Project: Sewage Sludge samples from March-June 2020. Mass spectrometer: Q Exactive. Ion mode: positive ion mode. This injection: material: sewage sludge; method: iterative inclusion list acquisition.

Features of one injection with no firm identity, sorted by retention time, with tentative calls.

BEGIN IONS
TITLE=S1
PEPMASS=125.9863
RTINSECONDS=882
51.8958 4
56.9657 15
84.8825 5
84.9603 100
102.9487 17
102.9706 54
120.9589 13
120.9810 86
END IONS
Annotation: Likely inorganic or metal-containing ion.

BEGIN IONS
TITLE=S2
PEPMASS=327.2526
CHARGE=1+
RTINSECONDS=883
57.0708 100 C4H9+
67.0548 6 C5H7+
75.8938 5
79.9515 6
109.1016 8 C8H13+
127.1118 39 C8H15O+
192.7944 5
327.2534 39 C19H35O4+ precursor
END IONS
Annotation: Tentative composition C19H35O4+.

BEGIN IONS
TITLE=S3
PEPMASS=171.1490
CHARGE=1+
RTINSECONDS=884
53.0535 4
55.0551 9 C4H7+
69.0706 10 C5H9+
72.0453 39 C3H6NO+ loss of C6H13N
83.0862 13 C6H11+ loss of C3H8N2O
89.0715 55 C3H9N2O+ loss of C6H10
92.0115 7
95.0861 5 C7H11+ loss of C2H8N2O
97.8917 4
111.0444 13
111.1173 5 C8H15+ loss of CH4N2O
123.0508 4
135.1173 9
153.0907 12
153.1273 6
171.1490 100 C9H19N2O+ precursor
END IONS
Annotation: Tentatively 3-Cyclohexyl-1,1-dimethylurea, CN(C)C(=O)NC1CCCCC1 or a related isomer (C9H18N2O, [M+H]+).
Chance of each structure for C9H18N2O [M+H]+: 3-Cyclohexyl-1,1-dimethylurea, CN(C)C(=O)NC1CCCCC1 (31%); other (69%)

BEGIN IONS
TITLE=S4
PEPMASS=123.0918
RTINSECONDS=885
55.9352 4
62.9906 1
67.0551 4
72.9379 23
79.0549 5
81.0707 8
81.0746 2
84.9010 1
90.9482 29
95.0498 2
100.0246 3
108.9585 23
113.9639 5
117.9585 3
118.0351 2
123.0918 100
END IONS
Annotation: Tentative composition C7H11N2+. The call may need more than this one scan.

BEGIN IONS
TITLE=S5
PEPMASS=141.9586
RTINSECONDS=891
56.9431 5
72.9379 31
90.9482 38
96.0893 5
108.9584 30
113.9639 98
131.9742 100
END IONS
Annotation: Likely inorganic or metal-containing ion.

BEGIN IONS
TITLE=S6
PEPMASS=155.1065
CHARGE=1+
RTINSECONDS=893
57.0342 5 C3H5O+ loss of C6H10O
62.9246 5
67.0551 38 C5H7+ loss of C4H8O2
69.0343 8 C4H5O+ loss of C5H10O
69.0705 5 C5H9+ loss of C4H6O2
71.0498 16 C4H7O+ loss of C5H8O
72.9379 5
79.0546 6 C6H7+ loss of C3H8O2
81.0709 7 C6H9+ loss of C3H6O2
93.0705 11 C7H9+ loss of C2H6O2
95.0497 6 C6H7O+ loss of C3H8O
95.0860 100 C7H11+ loss of C2H4O2
99.0445 10 C5H7O2+ loss of C4H8
109.1015 56 C8H13+ loss of CH2O2
111.0805 9 C7H11O+ loss of C2H4O
113.0596 5 C6H9O2+ loss of C3H6
113.9638 9
119.0855 6 C9H11+ loss of 2 H2O
131.9739 13
137.0961 20 C9H13O+ loss of H2O
END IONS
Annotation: Ion C9H15O2+, likely [M+H]+ of C9H14O2; structure open.
Chance of each structure for C9H14O2 [M+H]+: 5-pent-1-enyloxolan-2-one, CCCC=CC1CCC(=O)O1 (21%); other (79%)

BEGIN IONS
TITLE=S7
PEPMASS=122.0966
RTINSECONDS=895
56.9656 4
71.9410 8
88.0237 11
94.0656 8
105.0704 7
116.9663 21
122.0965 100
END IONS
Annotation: Tentative composition C8H12N+. A better scan would help confirm this.

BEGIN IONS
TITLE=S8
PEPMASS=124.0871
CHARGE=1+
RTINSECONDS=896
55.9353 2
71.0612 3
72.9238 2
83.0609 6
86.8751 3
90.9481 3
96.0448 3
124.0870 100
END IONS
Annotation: Tentative composition C6H10N3+. A better scan would help confirm this.

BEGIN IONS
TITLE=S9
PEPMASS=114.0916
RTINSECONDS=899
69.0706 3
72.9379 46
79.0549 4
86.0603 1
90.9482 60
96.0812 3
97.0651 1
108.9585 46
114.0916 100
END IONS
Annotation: Tentative composition C6H12NO+. May be an in-source fragment. Much of the strong signal is not assigned to this ion.

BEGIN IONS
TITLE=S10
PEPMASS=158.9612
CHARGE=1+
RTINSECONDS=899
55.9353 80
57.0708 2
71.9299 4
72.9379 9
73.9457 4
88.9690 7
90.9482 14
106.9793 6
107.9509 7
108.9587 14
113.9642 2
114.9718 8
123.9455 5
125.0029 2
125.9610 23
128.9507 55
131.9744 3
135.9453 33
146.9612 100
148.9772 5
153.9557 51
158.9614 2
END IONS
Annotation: Likely inorganic or metal-containing ion.

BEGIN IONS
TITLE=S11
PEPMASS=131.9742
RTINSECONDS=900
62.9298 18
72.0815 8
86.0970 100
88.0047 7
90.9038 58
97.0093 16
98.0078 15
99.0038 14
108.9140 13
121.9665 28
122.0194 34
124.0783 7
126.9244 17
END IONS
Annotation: Likely inorganic or metal-containing ion. A better scan would help confirm this.

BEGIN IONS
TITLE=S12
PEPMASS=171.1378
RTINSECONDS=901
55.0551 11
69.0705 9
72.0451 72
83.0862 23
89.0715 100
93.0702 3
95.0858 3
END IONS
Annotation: Ion C10H19O2+, likely [M+H]+ of C10H18O2; structure open.

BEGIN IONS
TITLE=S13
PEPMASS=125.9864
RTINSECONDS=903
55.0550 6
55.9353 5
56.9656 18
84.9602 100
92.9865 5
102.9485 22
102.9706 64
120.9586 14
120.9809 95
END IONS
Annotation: Likely inorganic or metal-containing ion.

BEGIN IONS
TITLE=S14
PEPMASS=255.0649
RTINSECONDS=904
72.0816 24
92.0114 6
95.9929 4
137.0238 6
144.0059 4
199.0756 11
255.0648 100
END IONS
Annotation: Ion formula C15H11O4+; adduct and structure open.

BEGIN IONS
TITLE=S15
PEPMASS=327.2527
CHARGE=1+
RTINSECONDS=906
57.0708 100 C4H9+
61.0746 5
67.0550 6 C5H7+
74.0589 5
75.8727 5
85.0937 5
109.1014 10 C8H13+
127.1116 27 C8H15O+
148.8100 5
327.2516 39 C19H35O4+ precursor
END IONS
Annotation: Tentative composition C19H35O4+.

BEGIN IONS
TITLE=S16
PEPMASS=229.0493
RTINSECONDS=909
57.0708 7
64.9274 5
81.0746 5
115.1511 5
157.0643 26 C11H9O+ loss of C2O3
172.0739 6
185.0598 24 C12H9O2+ loss of CO2
206.2176 5
229.0492 100 C13H9O4+ precursor
END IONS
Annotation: Ion formula C13H9O4+; adduct and structure open. A better scan would help confirm this.
Chance of each structure for C13H8O4 [M+H]+: Urolithin, O=c1oc2cc(O)ccc2c2ccc(O)cc12 (10%); other (90%)

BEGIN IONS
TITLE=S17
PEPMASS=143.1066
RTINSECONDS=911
55.0190 6 C3H3O+ loss of C5H12O
55.0551 77 C4H7+ loss of C4H8O2
55.9352 8
55.9790 4
67.0549 6 C5H7+ loss of C3H8O2
69.0342 11 C4H5O+ loss of C4H10O
69.0707 11 C5H9+ loss of C3H6O2
81.0704 11 C6H9+ loss of C2H6O2
83.0498 7 C5H7O+ loss of C3H8O
83.0862 71 C6H11+ loss of C2H4O2
92.0091 7
97.1017 100 C7H13+ loss of CH2O2
101.9505 8
107.0859 8 C8H11+ loss of 2 H2O
119.9601 8
120.0238 15
125.0962 39 C8H13O+ loss of H2O
128.9507 6
137.9709 29
143.1071 9 C8H15O2+ precursor
END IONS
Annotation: [M+H]+ of C8H14O2; best candidate, uncertain: gamma-Octanolactone, CCCCC1CCC(=O)O1.
Chance of each structure for C8H14O2 [M+H]+: gamma-Octanolactone, CCCCC1CCC(=O)O1 (51%); CCCC1CCCC(=O)O1 (17%); other (32%)

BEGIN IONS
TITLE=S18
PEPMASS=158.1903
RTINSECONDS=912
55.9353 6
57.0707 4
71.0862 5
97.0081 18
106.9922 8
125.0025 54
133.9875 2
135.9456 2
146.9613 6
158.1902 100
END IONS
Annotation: Tentative composition C10H24N+. The call may need more than this one scan.

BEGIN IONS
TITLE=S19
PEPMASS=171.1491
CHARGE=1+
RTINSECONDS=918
55.0551 10 C4H7+
60.0232 3
69.0707 7 C5H9+
72.0452 44 C3H6NO+ loss of C6H13N
83.0863 19 C6H11+ loss of C3H8N2O
89.0715 60 C3H9N2O+ loss of C6H10
95.0859 4 C7H11+ loss of C2H8N2O
135.1171 7
153.1266 6
171.1490 100 C9H19N2O+ precursor
END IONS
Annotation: Ion C9H19N2O+, likely [M+H]+ of C9H18N2O; structure open.
Chance of each structure for C9H18N2O [M+H]+: 3-Cyclohexyl-1,1-dimethylurea, CN(C)C(=O)NC1CCCCC1 (27%); other (73%)
